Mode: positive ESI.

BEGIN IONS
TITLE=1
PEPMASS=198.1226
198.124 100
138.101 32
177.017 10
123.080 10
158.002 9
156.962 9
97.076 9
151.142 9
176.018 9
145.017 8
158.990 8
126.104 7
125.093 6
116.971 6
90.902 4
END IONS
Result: Neutral losses: C2H4O2 to 138.101. Elutes at 2.4 min.

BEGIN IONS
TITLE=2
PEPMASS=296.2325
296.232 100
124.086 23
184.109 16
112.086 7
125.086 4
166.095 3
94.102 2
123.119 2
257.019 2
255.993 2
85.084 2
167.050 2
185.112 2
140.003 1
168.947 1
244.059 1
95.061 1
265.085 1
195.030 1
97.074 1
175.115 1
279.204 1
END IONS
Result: Ranked ion formulas (unconfirmed): C16H30N3O2+ 0.67. Under C16H30N3O2+: main product ions: 184.109 C8H14N3O2+, 124.086 C6H10N3+, 112.086 C5H10N3+, 95.061 C5H7N2+. Elutes at 2.4 min.

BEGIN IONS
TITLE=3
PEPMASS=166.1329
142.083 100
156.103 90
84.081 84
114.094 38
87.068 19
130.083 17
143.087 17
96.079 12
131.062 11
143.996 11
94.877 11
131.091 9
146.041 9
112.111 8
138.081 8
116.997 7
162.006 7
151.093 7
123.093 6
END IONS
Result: Ion formula probably C9H16N3+. Much of the strong signal is not assigned to this ion. Elutes at 2.4 min.

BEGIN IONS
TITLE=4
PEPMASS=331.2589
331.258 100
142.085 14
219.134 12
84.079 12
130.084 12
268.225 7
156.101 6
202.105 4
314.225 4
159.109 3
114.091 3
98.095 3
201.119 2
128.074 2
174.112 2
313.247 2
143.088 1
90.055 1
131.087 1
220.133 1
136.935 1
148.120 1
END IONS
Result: Ion formula probably C17H35N2O4+. This scan alone may not settle the call. Elutes at 2.4 min.

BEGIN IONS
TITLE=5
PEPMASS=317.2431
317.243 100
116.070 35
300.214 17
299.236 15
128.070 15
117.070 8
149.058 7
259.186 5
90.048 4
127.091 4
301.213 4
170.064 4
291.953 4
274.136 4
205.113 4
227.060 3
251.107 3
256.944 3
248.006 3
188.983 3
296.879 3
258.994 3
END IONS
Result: C16H33N2O4+; most likely C16H32N2O4 as [M+H]+. No structure assigned. Confidence 0.80. Elutes at 2.4 min.
Peak assignments: m/z 116.070 C5H10NO2+ | m/z 117.070 C9H9+ | m/z 128.070 C6H10NO2+ | m/z 299.236 C16H31N2O3+ (H2O lost) | m/z 301.213 C15H29N2O4+ (CH4 lost) | m/z 317.243 C16H33N2O4+ (precursor)

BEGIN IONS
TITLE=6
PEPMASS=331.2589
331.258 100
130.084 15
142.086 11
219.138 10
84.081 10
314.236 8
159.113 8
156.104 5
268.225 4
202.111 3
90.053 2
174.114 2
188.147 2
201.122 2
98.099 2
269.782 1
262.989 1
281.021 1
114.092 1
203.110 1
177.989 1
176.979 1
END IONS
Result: Ion formula probably C17H35N2O4+. This scan alone may not settle the call. Elutes at 2.4 min.

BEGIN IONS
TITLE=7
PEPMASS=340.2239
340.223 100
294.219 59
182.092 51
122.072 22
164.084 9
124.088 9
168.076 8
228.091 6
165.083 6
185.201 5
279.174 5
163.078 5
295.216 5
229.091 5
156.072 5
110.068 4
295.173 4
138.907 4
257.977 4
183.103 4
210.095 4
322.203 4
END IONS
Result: Ion formula probably C17H30N3O4+. Confidence 0.58. Elutes at 2.5 min.
Ranked candidates for C17H29N3O4 [M+H]+: CCCCCCCCC(O)CC(=O)NC(Cc1cnc[nH]1)C(=O)O (in silico), p=8% | CC(O)CCCCCCCCC(=O)NC(Cc1cnc[nH]1)C(=O)O (in silico), p=3% | other, p=89%
Peak assignments: m/z 122.072 C6H8N3+ | m/z 168.076 C7H10N3O2+ | m/z 182.092 C8H12N3O2+ | m/z 183.103 C10H15O3+ | m/z 185.201 C11H25N2+ | m/z 294.219 C16H28N3O2+ (CH2O2 lost) | m/z 340.223 C17H30N3O4+ (precursor)

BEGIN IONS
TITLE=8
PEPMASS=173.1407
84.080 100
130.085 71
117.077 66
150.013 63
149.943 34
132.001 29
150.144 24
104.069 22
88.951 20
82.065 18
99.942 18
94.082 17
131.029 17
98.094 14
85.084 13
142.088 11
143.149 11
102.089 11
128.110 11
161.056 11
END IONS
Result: Neutral losses: C4H8 to 117.077. Elutes at 2.5 min.

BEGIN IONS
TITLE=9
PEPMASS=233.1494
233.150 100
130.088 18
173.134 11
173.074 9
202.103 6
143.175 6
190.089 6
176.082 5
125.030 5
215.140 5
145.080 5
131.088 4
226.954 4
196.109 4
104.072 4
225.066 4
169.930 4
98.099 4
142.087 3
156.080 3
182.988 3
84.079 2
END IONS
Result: C10H21N2O4+; most likely C10H20N2O4 as [M+H]+. No structure assigned. Elutes at 2.5 min.

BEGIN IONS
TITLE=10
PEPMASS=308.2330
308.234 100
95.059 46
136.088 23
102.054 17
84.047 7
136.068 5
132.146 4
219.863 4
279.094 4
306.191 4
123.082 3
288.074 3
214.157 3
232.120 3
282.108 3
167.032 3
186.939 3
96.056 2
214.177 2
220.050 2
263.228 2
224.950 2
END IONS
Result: Ion formula probably C17H30N3O2+. Elutes at 2.5 min.

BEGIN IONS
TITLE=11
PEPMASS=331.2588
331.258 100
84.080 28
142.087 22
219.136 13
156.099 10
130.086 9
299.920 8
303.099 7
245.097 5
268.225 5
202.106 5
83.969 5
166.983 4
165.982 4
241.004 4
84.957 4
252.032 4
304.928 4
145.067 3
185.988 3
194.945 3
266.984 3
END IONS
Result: Composition C17H35N2O4+; not identified further. This scan alone may not settle the call. Elutes at 2.5 min.

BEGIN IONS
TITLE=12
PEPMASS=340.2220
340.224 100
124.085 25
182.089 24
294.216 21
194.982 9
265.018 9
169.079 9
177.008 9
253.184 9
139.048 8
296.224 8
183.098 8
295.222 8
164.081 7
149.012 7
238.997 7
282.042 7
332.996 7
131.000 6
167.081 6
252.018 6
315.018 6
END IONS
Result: Composition C17H30N3O4+; not identified further. This scan alone may not settle the call. Elutes at 2.5 min.

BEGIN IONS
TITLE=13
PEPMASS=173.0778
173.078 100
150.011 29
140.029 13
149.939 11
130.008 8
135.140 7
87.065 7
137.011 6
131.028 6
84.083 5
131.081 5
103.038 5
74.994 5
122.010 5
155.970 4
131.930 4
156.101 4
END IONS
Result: No annotation. Elutes at 2.5 min.

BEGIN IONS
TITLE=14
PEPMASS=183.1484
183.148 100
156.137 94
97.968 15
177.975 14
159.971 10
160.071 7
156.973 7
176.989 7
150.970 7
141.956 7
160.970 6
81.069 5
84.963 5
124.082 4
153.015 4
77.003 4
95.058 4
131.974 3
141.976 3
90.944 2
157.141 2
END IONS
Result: Composition C10H19N2O+; not identified further. This scan alone may not settle the call. Elutes at 2.5 min.

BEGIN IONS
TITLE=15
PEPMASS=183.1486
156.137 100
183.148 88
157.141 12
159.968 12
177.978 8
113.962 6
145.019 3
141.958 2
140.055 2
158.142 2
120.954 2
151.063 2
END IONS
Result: C10H19N2O+; most likely C10H18N2O as [M+H]+. No structure assigned. This scan alone may not settle the call. Confidence 0.86. Elutes at 2.5 min.
Peak assignments: m/z 156.137 C9H18NO+ (HCN lost) | m/z 183.148 C10H19N2O+ (precursor)

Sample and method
Organism or sample type: Mus musculus
Instrument: Bruker impact HD (Q-TOF)
Preparation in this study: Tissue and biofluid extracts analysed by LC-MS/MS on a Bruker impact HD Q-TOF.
This injection: time: embryonic day 17.5
Data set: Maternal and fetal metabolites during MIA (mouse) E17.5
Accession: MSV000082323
